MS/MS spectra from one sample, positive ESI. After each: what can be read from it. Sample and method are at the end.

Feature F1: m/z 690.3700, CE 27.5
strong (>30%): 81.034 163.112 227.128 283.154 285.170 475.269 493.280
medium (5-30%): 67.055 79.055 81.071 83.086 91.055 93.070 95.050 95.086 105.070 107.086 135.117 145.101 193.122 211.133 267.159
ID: A weak lead: MGDG 24:5;O4, C33H52O14, [M+NH4]+.
Fragment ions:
67.055 = C5H7+
79.055 = C6H7+
81.034 = C5H5O+
81.071 = C6H9+
83.086 = C6H11+
91.055 = C7H7+
93.070 = C7H9+
95.050 = C6H7O+
95.086 = C7H11+
105.070 = C8H9+
107.086 = C8H11+
135.117 = C10H15+
145.101 = C11H13+
163.112 = C11H15O+
193.122 = C12H17O2+
211.133 = C12H19O3+
227.128 = C12H19O4+
267.159 = C15H23O4+
283.154 = C15H23O5+
285.170 = C15H25O5+
493.280 = C27H41O8+ (loss of C6H15NO6)

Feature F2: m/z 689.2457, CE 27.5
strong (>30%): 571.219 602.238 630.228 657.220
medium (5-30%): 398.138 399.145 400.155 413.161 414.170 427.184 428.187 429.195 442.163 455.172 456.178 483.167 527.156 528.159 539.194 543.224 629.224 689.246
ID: Mass differences fit CH4O to 657.220, C2H4O2 to 629.224. No formula scored well. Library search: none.

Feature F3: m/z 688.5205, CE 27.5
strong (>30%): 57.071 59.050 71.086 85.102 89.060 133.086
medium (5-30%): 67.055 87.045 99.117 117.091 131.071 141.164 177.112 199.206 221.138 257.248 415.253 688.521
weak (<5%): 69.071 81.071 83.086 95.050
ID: [M+NH4]+ of C34H70O12; a weak lead is CCCCCCCCCCCCOCCOCCOCCOCCOCCOCCOCCOCCOCCOCCOCCO or something close to it.
Fragment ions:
57.071 = C4H9+
59.050 = C3H7O+
67.055 = C5H7+
69.071 = C5H9+
71.086 = C5H11+
83.086 = C6H11+
85.102 = C6H13+
87.045 = C4H7O2+
89.060 = C4H9O2+
95.050 = C6H7O+
99.117 = C7H15+
117.091 = C6H13O2+
131.071 = C6H11O3+
133.086 = C6H13O3+
141.164 = C10H21+
177.112 = C8H17O4+
199.206 = C13H27O+
221.138 = C10H21O5+
257.248 = C16H33O2+
415.253 = C18H39O10+
688.521 = precursor
Structure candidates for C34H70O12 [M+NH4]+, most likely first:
CCCCCCCCCCCCOCCOCCOCCOCCOCCOCCOCCOCCOCCOCCOCCO, p=0.54
not listed, p=0.46

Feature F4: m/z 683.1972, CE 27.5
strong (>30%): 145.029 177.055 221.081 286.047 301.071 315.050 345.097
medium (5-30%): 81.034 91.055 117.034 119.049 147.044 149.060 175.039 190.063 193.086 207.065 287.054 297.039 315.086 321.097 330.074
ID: Ion formula probably C34H35O15+.
Fragment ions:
81.034 = C5H5O+
91.055 = C7H7+
117.034 = C8H5O+
119.049 = C8H7O+
145.029 = C9H5O2+
147.044 = C9H7O2+
149.060 = C9H9O2+
175.039 = C10H7O3+
177.055 = C10H9O3+
190.063 = C11H10O3+•
193.086 = C11H13O3+
207.065 = C11H11O4+
221.081 = C12H13O4+
286.047 = C15H10O6+•
297.039 = C16H9O6+
301.071 = C16H13O6+
315.050 = C16H11O7+
315.086 = C17H15O6+
321.097 = C16H17O7+
345.097 = C18H17O7+

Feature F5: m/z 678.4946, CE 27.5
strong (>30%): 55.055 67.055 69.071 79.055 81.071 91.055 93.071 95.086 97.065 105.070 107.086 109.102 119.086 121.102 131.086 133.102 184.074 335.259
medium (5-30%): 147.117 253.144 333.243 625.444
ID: Small ions: 147.117 C11H15+, 133.102 C10H13+, 131.086 C10H11+, 121.102 C9H13+, 119.086 C9H11+, 109.102 C8H13+, 107.086 C8H11+, 105.070 C8H9+, 97.065 C6H9O+, 95.086 C7H11+, 93.071 C7H9+, 91.055 C7H7+, 81.071 C6H9+. Commonly read as 91.055 (benzyl or tropylium), though other structures fit. No formula scored well. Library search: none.

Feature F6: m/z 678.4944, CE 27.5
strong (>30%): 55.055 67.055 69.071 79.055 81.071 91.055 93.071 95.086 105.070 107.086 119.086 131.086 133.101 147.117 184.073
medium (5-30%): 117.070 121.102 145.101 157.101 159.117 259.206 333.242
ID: Ranked ion formulas (unconfirmed): C39H68NO8+ (score 0.80, explains 86%). The first would be C39H67NO8 as [M+H]+. Under C39H68NO8+: main product ions: 259.206 C18H27O+, 159.117 C12H15+, 157.101 C12H13+, 147.117 C11H15+, 145.101 C11H13+, 133.101 C10H13+, 131.086 C10H11+, 121.102 C9H13+, 119.086 C9H11+, 117.070 C9H9+, 107.086 C8H11+, 105.070 C8H9+, 95.086 C7H11+, 93.071 C7H9+, 91.055 C7H7+, 81.071 C6H9+, 79.055 C6H7+, 69.071 C5H9+, 67.055 C5H7+, 55.055 C4H7+. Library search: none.

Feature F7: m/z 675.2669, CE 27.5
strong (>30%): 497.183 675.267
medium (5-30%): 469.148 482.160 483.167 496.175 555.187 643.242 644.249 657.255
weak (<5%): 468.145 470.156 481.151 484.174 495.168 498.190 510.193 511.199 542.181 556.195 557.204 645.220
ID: Mass differences fit H2O to 657.255, CH4O to 643.242. Ranked ion formulas (unconfirmed): C35H39N4O10+ (score 0.23, explains 100%). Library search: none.

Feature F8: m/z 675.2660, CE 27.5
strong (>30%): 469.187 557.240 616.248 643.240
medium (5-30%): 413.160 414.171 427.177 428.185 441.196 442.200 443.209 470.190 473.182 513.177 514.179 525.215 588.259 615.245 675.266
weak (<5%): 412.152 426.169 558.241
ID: Mass differences fit CH4O to 643.240, C2H4O2 to 615.245. No formula scored well. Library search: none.

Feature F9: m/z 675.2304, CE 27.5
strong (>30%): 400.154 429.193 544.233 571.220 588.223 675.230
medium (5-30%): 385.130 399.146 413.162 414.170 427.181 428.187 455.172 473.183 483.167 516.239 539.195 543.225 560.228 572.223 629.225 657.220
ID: Mass differences fit H2O to 657.220, CH2O2 to 629.225. Ranked ion formulas (unconfirmed): C34H35N4O11+ (score 0.33, explains 100%). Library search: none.

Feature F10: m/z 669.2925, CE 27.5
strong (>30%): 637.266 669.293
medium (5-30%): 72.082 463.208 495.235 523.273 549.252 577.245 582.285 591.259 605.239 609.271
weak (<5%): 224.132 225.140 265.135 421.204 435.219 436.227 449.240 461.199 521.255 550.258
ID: C37H41N4O8+; most likely C37H40N4O8 as [M+H]+. No structure assigned.
Fragment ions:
72.082 = C4H10N+
225.140 = C15H17N2+
421.204 = C27H25N4O+
436.227 = C30H30NO2+
449.240 = C22H33N4O6+
461.199 = C29H25N4O2+
549.252 = C33H33N4O4+ (loss of C4H8O4)
577.245 = C34H33N4O5+ (loss of C3H8O3)
582.285 = C36H40NO6+ (loss of CHN3O2)
591.259 = C35H35N4O5+ (loss of C2H6O3)
605.239 = C35H33N4O6+ (loss of C2H8O2)
609.271 = C35H37N4O6+ (loss of C2H4O2)
637.266 = C36H37N4O7+ (loss of CH4O)
669.293 = precursor

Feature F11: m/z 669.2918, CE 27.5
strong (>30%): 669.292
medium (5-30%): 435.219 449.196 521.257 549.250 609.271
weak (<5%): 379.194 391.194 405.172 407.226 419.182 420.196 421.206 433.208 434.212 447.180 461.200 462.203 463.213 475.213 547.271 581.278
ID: Ion formula probably C37H41N4O8+.
Fragment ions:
419.182 = C21H27N2O7+
420.196 = C29H26NO2+
421.206 = C29H27NO2+•
433.208 = C21H29N4O6+
434.212 = C30H28NO2+
435.219 = C28H27N4O+
449.196 = C27H29O6+
462.203 = C26H28N3O5+
581.278 = C34H37N4O5+ (loss of C3H4O3)
609.271 = C35H37N4O6+ (loss of C2H4O2)
669.292 = precursor

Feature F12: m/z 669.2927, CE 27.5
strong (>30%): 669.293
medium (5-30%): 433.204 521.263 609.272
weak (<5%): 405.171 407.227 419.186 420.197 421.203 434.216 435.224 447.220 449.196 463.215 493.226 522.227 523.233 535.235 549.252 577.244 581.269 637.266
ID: Ion formula probably C37H41N4O8+.
Fragment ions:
420.197 = C29H26NO2+
434.216 = C21H30N4O6+•
435.224 = C21H31N4O6+
449.196 = C27H29O6+
523.233 = C30H35O8+ (loss of C7H6N4)
609.272 = C35H37N4O6+ (loss of C2H4O2)
637.266 = C36H37N4O7+ (loss of CH4O)
669.293 = precursor

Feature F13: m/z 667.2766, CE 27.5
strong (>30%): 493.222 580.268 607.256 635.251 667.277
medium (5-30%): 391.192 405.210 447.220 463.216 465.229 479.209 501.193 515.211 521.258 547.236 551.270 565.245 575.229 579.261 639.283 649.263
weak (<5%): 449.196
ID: C37H39N4O8+; most likely C37H38N4O8 as [M+H]+. No structure assigned.
Fragment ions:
447.220 = C29H27N4O+
521.258 = C34H35NO4+•
565.245 = C33H33N4O5+ (loss of C4H6O3)
575.229 = C34H31N4O5+ (loss of C3H8O3)
579.261 = C34H35N4O5+ (loss of C3H4O3)
607.256 = C35H35N4O6+ (loss of C2H4O2)
635.251 = C36H35N4O7+ (loss of CH4O)
639.283 = C36H39N4O7+ (loss of CO)
667.277 = precursor

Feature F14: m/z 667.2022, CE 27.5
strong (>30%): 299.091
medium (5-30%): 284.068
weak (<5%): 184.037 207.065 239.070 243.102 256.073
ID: Ion formula probably C34H35O14+.
Fragment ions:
284.068 = C16H12O5+•
299.091 = C17H15O5+

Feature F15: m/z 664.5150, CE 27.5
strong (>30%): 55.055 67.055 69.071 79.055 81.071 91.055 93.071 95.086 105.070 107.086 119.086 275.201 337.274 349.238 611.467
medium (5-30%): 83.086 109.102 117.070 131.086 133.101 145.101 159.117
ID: Ion formula probably C39H70NO7+.
Fragment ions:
55.055 = C4H7+
67.055 = C5H7+
69.071 = C5H9+
79.055 = C6H7+
81.071 = C6H9+
83.086 = C6H11+
91.055 = C7H7+
93.071 = C7H9+
95.086 = C7H11+
105.070 = C8H9+
107.086 = C8H11+
109.102 = C8H13+
117.070 = C9H9+
119.086 = C9H11+
131.086 = C10H11+
133.101 = C10H13+
145.101 = C11H13+
159.117 = C12H15+
275.201 = C18H27O2+
337.274 = C21H37O3+
349.238 = C21H33O4+
611.467 = C39H63O5+ (loss of 2 H2O + NH3)

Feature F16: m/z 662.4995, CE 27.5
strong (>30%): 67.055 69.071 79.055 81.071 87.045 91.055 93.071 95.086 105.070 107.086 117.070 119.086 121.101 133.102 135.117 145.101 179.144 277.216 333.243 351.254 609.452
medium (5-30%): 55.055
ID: Ion formula probably C39H68NO7+.
Fragment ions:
55.055 = C4H7+
67.055 = C5H7+
69.071 = C5H9+
79.055 = C6H7+
81.071 = C6H9+
87.045 = C4H7O2+
91.055 = C7H7+
93.071 = C7H9+
95.086 = C7H11+
105.070 = C8H9+
107.086 = C8H11+
117.070 = C9H9+
119.086 = C9H11+
121.101 = C9H13+
133.102 = C10H13+
135.117 = C10H15+
145.101 = C11H13+
179.144 = C12H19O+
277.216 = C18H29O2+
333.243 = C21H33O3+
351.254 = C21H35O4+
609.452 = C39H61O5+ (loss of 2 H2O + NH3)

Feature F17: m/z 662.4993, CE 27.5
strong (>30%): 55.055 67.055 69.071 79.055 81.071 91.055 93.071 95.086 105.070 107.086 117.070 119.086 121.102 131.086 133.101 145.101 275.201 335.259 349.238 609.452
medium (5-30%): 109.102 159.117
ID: Ion formula probably C39H68NO7+.
Fragment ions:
55.055 = C4H7+
67.055 = C5H7+
69.071 = C5H9+
79.055 = C6H7+
81.071 = C6H9+
91.055 = C7H7+
93.071 = C7H9+
95.086 = C7H11+
105.070 = C8H9+
107.086 = C8H11+
109.102 = C8H13+
117.070 = C9H9+
119.086 = C9H11+
121.102 = C9H13+
131.086 = C10H11+
133.101 = C10H13+
145.101 = C11H13+
159.117 = C12H15+
275.201 = C18H27O2+
335.259 = C21H35O3+
349.238 = C21H33O4+
609.452 = C39H61O5+ (loss of 2 H2O + NH3)

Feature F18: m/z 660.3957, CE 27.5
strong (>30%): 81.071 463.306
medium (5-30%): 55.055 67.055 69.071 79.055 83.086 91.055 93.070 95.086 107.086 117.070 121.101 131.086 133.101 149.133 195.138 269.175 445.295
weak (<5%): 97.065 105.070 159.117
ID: C33H58NO12+; most likely C33H54O12 as [M+NH4]+. No structure assigned.
Fragment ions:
55.055 = C4H7+
67.055 = C5H7+
69.071 = C5H9+
79.055 = C6H7+
81.071 = C6H9+
83.086 = C6H11+
91.055 = C7H7+
93.070 = C7H9+
95.086 = C7H11+
97.065 = C6H9O+
105.070 = C8H9+
107.086 = C8H11+
117.070 = C9H9+
121.101 = C9H13+
131.086 = C10H11+
133.101 = C10H13+
149.133 = C11H17+
159.117 = C12H15+
195.138 = C12H19O2+
269.175 = C15H25O4+
463.306 = C27H43O6+ (loss of C6H15NO6)

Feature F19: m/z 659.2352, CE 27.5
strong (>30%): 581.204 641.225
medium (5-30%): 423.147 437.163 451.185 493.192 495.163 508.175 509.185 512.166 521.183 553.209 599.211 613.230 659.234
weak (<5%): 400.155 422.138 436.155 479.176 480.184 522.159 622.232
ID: [M+H]+ of C34H34N4O10, probably Cc1c(CCC(=O)O)c2cc3[nH]c(cc4nc(cc5nc(cc1[nH]2)C(=O)C5(C)CC(=O)O)C(=O)C4(C)CC(=O)O)c(C)c3CCC(=O)O.
Fragment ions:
400.155 = C25H22NO4+
436.155 = C28H22NO4+
493.192 = C22H29N4O9+ (loss of C12H6O)
512.166 = C25H26N3O9+ (loss of C9H9NO)
581.204 = C32H29N4O7+ (loss of C2H6O3)
613.230 = C33H33N4O8+ (loss of CH2O2)
641.225 = C34H33N4O9+ (loss of H2O)
659.234 = precursor
Structure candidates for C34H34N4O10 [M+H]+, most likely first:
Cc1c(CCC(=O)O)c2cc3[nH]c(cc4nc(cc5nc(cc1[nH]2)C(=O)C5(C)CC(=O)O)C(=O)C4(C)CC(=O)O)c(C)c3CCC(=O)O, p=0.73
not listed, p=0.27

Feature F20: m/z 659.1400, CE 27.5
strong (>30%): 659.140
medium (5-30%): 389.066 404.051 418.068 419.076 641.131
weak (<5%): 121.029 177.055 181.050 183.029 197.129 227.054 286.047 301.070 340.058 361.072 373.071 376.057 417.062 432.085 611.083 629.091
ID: Ion formula probably C34H27O14+.
Fragment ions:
121.029 = C7H5O2+
177.055 = C10H9O3+
181.050 = C9H9O4+
183.029 = C8H7O5+
286.047 = C15H10O6+•
301.070 = C16H13O6+
340.058 = C18H12O7+•
361.072 = C21H13O6+
373.071 = C22H13O6+
376.057 = C21H12O7+•
389.066 = C22H13O7+
417.062 = C23H13O8+
418.068 = C23H14O8+•
419.076 = C23H15O8+
432.085 = C24H16O8+•
611.083 = C32H19O13+ (loss of C2H8O)
641.131 = C34H25O13+ (loss of H2O)
659.140 = precursor

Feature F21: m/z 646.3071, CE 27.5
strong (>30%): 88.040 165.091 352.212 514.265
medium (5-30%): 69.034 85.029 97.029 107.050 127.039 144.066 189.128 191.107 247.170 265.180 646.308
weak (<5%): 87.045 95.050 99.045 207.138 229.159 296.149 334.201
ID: Mass differences fit C5H8O4 to 514.265. Ranked ion formulas (unconfirmed): C30H48NO14+ (score 0.66, explains 96%). Under C30H48NO14+: fragment formulas: 514.265 C25H40NO10+, 352.212 C19H30NO5+, 334.201 C19H28NO4+, 296.149 C15H22NO5+, 265.180 C16H25O3+, 247.170 C16H23O2+, 229.159 C16H21O+, 207.138 C13H19O2+, 191.107 C12H15O2+, 189.128 C13H17O+, 165.091 C10H13O2+, 127.039 C6H7O3+, 107.050 C7H7O+, 99.045 C5H7O2+, 97.029 C5H5O2+, 95.050 C6H7O+, 87.045 C4H7O2+, 85.029 C4H5O2+, 69.034 C4H5O+. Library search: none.

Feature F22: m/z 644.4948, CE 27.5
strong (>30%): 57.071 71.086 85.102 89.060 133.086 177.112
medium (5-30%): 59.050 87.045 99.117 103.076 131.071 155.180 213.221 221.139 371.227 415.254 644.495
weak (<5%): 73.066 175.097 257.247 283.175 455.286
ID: [M+NH4]+ of C32H66O11; a weak lead is CCCCCCCCCCCCOCCOCCOCCOCCOCCOCCOCCOCCOCCOCCO or something close to it. Likely class: Organooxygen compounds.
Fragment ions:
57.071 = C4H9+
59.050 = C3H7O+
71.086 = C5H11+
73.066 = C4H9O+
85.102 = C6H13+
87.045 = C4H7O2+
89.060 = C4H9O2+
99.117 = C7H15+
103.076 = C5H11O2+
131.071 = C6H11O3+
133.086 = C6H13O3+
155.180 = C11H23+
175.097 = C8H15O4+
177.112 = C8H17O4+
213.221 = C14H29O+
221.139 = C10H21O5+
257.247 = C16H33O2+
371.227 = C16H35O9+
415.254 = C18H39O10+
644.495 = precursor
Structure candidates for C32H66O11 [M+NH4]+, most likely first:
CCCCCCCCCCCCOCCOCCOCCOCCOCCOCCOCCOCCOCCOCCO, p=0.52
not listed, p=0.48
